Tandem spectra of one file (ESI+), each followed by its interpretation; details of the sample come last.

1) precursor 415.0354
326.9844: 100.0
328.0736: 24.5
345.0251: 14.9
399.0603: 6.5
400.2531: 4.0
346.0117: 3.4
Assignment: Reads as inorganic or metal-containing ion. A better scan would help confirm this. Elutes at 3334 s.

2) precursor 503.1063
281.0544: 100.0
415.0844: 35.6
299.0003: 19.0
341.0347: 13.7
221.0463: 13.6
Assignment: Reads as siloxane background ion. A better scan would help confirm this. Elutes at 3335 s.

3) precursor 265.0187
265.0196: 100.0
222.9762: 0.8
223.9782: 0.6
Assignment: Reads as inorganic or metal-containing ion. A better scan would help confirm this. Elutes at 3337 s.

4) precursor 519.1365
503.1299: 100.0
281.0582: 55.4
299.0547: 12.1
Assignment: Reads as siloxane background ion. A better scan would help confirm this. Elutes at 3338 s.

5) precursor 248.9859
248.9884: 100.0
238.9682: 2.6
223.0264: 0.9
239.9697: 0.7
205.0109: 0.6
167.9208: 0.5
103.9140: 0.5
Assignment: Reads as inorganic or metal-containing ion. A better scan would help confirm this. Elutes at 3338 s.

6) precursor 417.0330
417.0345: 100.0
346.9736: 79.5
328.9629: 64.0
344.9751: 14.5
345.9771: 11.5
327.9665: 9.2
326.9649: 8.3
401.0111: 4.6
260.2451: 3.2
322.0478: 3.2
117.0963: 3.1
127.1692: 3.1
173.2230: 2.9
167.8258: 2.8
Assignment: Reads as inorganic or metal-containing ion. Elutes at 3338 s.

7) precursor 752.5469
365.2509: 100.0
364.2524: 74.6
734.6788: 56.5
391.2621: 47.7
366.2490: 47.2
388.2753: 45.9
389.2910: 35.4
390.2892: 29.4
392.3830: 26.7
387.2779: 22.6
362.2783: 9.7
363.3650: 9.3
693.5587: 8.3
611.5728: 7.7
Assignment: Ion formula probably C43H77NO7P+. What was isolated is the M+2 isotope of that ion. Elutes at 3341 s.

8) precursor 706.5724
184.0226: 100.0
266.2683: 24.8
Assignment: Ion formula probably C39H81NO7P+. A better scan would help confirm this. Elutes at 3342 s.

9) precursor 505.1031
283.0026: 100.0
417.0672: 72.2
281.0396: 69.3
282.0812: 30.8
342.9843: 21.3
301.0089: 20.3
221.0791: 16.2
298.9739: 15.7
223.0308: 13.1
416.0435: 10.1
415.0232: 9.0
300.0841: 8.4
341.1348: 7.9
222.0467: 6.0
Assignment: Reads as siloxane background ion. A better scan would help confirm this. Elutes at 3342 s.

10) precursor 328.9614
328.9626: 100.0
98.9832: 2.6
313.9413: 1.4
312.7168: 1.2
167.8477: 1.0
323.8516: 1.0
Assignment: Reads as inorganic or metal-containing ion. Elutes at 3343 s.

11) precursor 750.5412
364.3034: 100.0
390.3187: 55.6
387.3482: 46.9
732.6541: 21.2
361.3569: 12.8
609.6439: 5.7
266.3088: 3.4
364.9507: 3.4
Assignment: Ion formula probably C43H77NO7P+. A better scan would help confirm this. Elutes at 3344 s.

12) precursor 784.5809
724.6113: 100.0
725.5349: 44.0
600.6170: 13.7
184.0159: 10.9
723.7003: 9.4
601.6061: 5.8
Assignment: The ion is C44H83NO8P+. A better scan would help confirm this. Elutes at 3363 s.

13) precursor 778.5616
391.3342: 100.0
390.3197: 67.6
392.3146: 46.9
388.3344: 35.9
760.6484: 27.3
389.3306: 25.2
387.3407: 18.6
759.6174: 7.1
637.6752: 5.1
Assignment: Ion formula probably C45H79NO7P+. What was isolated is the M+2 isotope of that ion. Elutes at 3366 s.

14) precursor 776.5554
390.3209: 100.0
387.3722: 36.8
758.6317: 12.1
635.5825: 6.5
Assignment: Ion formula probably C45H79NO7P+. Elutes at 3369 s.

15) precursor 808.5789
146.9816: 100.0 <C2H5NaO4P+>
625.5156: 98.4
603.5338: 53.2
184.0731: 31.1
749.5079: 28.2 <C41H75NaO8P+ loss of C3H9N>
808.5823: 10.9 <C44H84NNaO8P+ precursor>
467.2532: 8.5 <C23H41NaO6P+>
265.2521: 5.4 <C18H33O+>
Assignment: A weak lead: PC 36:2, C44H84NO8P, [M+Na]+. A better scan would help confirm this. Elutes at 3372 s.

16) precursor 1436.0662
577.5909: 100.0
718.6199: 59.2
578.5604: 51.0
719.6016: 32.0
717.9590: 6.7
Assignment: Ion formula probably C78H153N2O16P2+. Another ion of the same compound would help confirm this. Much of the strong signal is not assigned to this ion. Elutes at 3380 s.

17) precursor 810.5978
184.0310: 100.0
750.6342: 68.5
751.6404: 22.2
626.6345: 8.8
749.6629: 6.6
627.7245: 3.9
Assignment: A weak lead: PC 38:4, C46H84NO8P, [M+H]+. A better scan would help confirm this. Elutes at 3386 s.

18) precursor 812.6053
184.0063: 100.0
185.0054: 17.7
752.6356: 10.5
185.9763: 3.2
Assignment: Ion formula probably C46H85NO8P+. What was isolated is the M+2 isotope of that ion. Elutes at 3387 s.

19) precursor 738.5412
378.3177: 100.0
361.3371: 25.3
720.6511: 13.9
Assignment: The ion is C42H77NO7P+. A better scan would help confirm this. Elutes at 3388 s.

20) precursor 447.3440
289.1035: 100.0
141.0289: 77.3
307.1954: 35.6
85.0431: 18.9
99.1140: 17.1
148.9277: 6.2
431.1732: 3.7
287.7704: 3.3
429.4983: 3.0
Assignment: Ion formula probably C28H47O4+. A better scan would help confirm this. Much of the strong signal is not assigned to this ion. Elutes at 3397 s.

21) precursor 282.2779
282.2789: 100.0 <C18H36NO+ precursor>
247.2418: 34.2 <C18H31+ loss of H2O + NH3>
265.2523: 32.8 <C18H33O+ loss of NH3>
97.1008: 12.8 <C7H13+>
135.1167: 11.5 <C10H15+>
114.0911: 10.0 <C6H12NO+>
149.1323: 9.8 <C11H17+>
111.1166: 9.4 <C8H15+>
128.1068: 8.4 <C7H14NO+>
95.0852: 7.9 <C7H11+>
121.1010: 7.4 <C9H13+>
142.1225: 7.2 <C8H16NO+>
163.1480: 7.2
109.1009: 6.9 <C8H13+>
Assignment: A weak lead: FA 18:1 amide, C18H35NO, [M+H]+. Elutes at 3400 s.

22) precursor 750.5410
392.3044: 100.0
364.2850: 56.2 <C22H38NO3+>
359.2700: 25.5 <C20H40O3P+>
732.5712: 22.3
387.2928: 20.8 <C28H37N+•>
390.2994: 5.8 <C24H40NO3+>
609.5572: 5.4 <C42H73O2+>
Assignment: Ion formula probably C43H77NO7P+. Class: Glycerophospholipids. A better scan would help confirm this. Elutes at 3407 s.

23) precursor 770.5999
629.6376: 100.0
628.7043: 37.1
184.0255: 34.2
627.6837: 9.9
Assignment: Ion formula probably C44H85NO7P+. A better scan would help confirm this. Elutes at 3411 s.

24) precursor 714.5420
325.2733: 100.0 <C20H37O3+>
339.2888: 59.6 <C21H39O3+>
292.2993: 29.8 <C20H38N+>
95.0852: 27.6 <C7H11+>
337.2734: 26.5 <C21H37O3+>
121.1010: 23.6 <C9H13+>
135.1167: 21.8 <C10H15+>
109.1009: 16.6 <C8H13+>
278.2838: 16.4 <C19H36N+>
97.1008: 15.8 <C7H13+>
390.2762: 14.0 <C20H41NO4P+>
149.1322: 13.2 <C11H17+>
107.0853: 10.5 <C8H11+>
93.0695: 9.9 <C7H9+>
Assignment: Ion C40H77NO7P+, likely [M+H]+ of C40H76NO7P; structure open. Class: Glycerophospholipids. Elutes at 3421 s.

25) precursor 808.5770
184.0732: 100.0
625.5161: 79.2
146.9817: 47.6 <C2H5NaO4P+>
749.5084: 41.1 <C41H75NaO8P+ loss of C3H9N>
603.5344: 26.1
808.5834: 21.8 <C44H84NNaO8P+ precursor>
Assignment: Ion formula probably C44H84NNaO8P+. A better scan would help confirm this. Elutes at 3435 s.

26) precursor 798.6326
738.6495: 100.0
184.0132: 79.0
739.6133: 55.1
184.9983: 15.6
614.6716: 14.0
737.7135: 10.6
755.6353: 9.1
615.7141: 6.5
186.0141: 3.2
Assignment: Probably PC O-38:3, C46H88NO7P, as [M+H]+. A better scan would help confirm this. Elutes at 3442 s.

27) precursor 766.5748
184.0732: 100.0 <C5H15NO4P+>
146.9817: 34.3
625.5154: 27.3
603.5338: 24.4 <C39H71O4+>
164.0082: 22.9
707.4978: 22.6 <C41H72O7P+ loss of C3H9N>
388.2923: 18.5
120.9659: 14.1
389.2957: 13.3
279.2679: 11.0 <C19H35O+>
387.2891: 9.6 <C25H39O3+>
668.4745: 8.2
561.5236: 7.1 <C37H69O3+>
95.0852: 5.6 <C7H11+>
Assignment: Ion formula probably C44H81NO7P+. Elutes at 3443 s.

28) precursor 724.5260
364.2890: 100.0
361.3093: 28.4 <C24H41O2+>
706.6138: 14.3
600.5997: 7.3
599.5840: 3.3
Assignment: The ion is C41H75NO7P+. Class: Glycerophospholipids. A better scan would help confirm this. Elutes at 3445 s.

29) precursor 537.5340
282.2790: 100.0 <C18H36NO+>
299.3056: 49.1 <C18H39N2O+>
281.2952: 27.3 <C18H37N2+>
Assignment: [M+H]+ of C34H68N2O2; probably N-[2-(hexadecanoylamino)ethyl]hexadecanamide, CCCCCCCCCCCCCCCC(=O)NCCNC(=O)CCCCCCCCCCCCCCC or a near isomer. Class: Fatty Acyls. Elutes at 3446 s.
Chance of each structure for C34H68N2O2 [M+H]+: 73% N-[2-(hexadecanoylamino)ethyl]hexadecanamide, CCCCCCCCCCCCCCCC(=O)NCCNC(=O)CCCCCCCCCCCCCCC | 4% 2-hexyl-N-[2-(2-hexyldecanoylamino)ethyl]decanamide, CCCCCCCCC(CCCCCC)C(=O)NCCNC(=O)C(CCCCCC)CCCCCCCC | 23% other

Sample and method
Sample origin: Homo sapiens
Mass spectrometer: LTQ Orbitrap Velos
Time: 3 hours
Treatment: MERS-CoV delta4b mutant infection
Method: lipidomics, positive mode
Material: Calu-3 2B4 cells
Project: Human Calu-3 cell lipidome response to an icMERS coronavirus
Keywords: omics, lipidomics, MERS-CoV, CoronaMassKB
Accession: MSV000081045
